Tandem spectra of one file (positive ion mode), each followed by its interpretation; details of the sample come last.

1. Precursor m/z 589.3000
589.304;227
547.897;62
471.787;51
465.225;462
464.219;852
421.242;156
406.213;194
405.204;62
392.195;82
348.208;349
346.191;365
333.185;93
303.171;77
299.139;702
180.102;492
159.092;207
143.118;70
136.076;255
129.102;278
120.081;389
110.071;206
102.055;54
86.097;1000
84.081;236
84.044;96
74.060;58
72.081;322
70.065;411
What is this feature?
Ion C33H41N4O6+, likely [M+H]+ of C33H40N4O6; structure open. Likely class: Tetrapyrroles and derivatives. This scan alone may not settle the call. It comes off at 4.3 min.
Peak formulas, by exact mass: m/z 70.065 C4H8N+ | m/z 72.081 C4H10N+ | m/z 74.060 C3H8NO+ | m/z 84.044 C4H6NO+ | m/z 84.081 C5H10N+ | m/z 86.097 C5H12N+ | m/z 102.055 C4H8NO2+ | m/z 110.071 C5H8N3+ | m/z 120.081 C8H10N+ | m/z 129.102 C6H13N2O+ | m/z 136.076 C8H10NO+ | m/z 143.118 C7H15N2O+ | m/z 159.092 C10H11N2+ | m/z 180.102 C10H14NO2+ | m/z 299.139 C17H19N2O3+ | m/z 303.171 C17H23N2O3+ | m/z 333.185 C23H25O2+ | m/z 346.191 C22H24N3O+ | m/z 348.208 C22H26N3O+ | m/z 405.204 C21H29N2O6+ | m/z 406.213 C24H28N3O3+ | m/z 421.242 C30H31NO+• | m/z 464.219 C26H30N3O5+ | m/z 465.225 C26H31N3O5+• | m/z 589.304 C33H41N4O6+ precursor

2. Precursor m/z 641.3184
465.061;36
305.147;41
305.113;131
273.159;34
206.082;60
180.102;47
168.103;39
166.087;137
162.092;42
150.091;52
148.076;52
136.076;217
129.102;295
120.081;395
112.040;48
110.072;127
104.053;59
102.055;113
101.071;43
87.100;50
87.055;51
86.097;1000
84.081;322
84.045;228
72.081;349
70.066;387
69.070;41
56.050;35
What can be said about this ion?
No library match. No formula scored well. By mass alone: 150.091 C9H12NO+, 136.076 C8H10NO+, 120.081 C8H10N+, 110.072 C5H8N3+, 102.055 C4H8NO2+, 87.055 C3H7N2O+, 86.097 C5H12N+, 84.081 C5H10N+, 84.045 C4H6NO+, 72.081 C4H10N+, 70.066 C4H8N+. Possible markers: 136.076 (tyrosine immonium), 120.081 (phenylalanine immonium), 86.097 (leucine or isoleucine immonium). It comes off at 4.3 min.

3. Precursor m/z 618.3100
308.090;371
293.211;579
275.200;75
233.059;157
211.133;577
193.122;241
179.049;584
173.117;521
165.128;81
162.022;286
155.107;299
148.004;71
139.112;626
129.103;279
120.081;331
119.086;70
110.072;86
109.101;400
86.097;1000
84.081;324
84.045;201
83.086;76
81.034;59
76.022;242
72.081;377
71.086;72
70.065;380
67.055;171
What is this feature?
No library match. Tentative formulas, best first: C33H48NO8S+ (score 0.59, explains 96%). Assuming C33H48NO8S+: fragment formulas: 293.211 C18H29O3+, 275.200 C18H27O2+, 233.059 C16H9O2+, 211.133 C12H19O3+, 193.122 C12H17O2+, 179.049 C13H7O+, 173.117 C9H17O3+, 165.128 C11H17O+, 162.022 C5H8NO3S+, 155.107 C9H15O2+, 139.112 C9H15O+, 120.081 C8H10N+, 119.086 C9H11+, 109.101 C8H13+, 86.097 C5H12N+, 84.081 C5H10N+, 84.045 C4H6NO+, 83.086 C6H11+, 81.034 C5H5O+, 76.022 C2H6NS+, 72.081 C4H10N+, 71.086 C5H11+, 70.065 C4H8N+, 67.055 C5H7+. It comes off at 4.3 min.

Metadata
Sample origin: Mus musculus
Acquired on: Q Exactive
Preparation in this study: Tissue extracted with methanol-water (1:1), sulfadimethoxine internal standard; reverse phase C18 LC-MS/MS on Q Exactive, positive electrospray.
This injection: extract: methanol-water (1:1); method: reverse phase C18, positive ESI, Q Exactive; material: caecum
Data set: ABX 3D Mouse Plates 1-16
Repository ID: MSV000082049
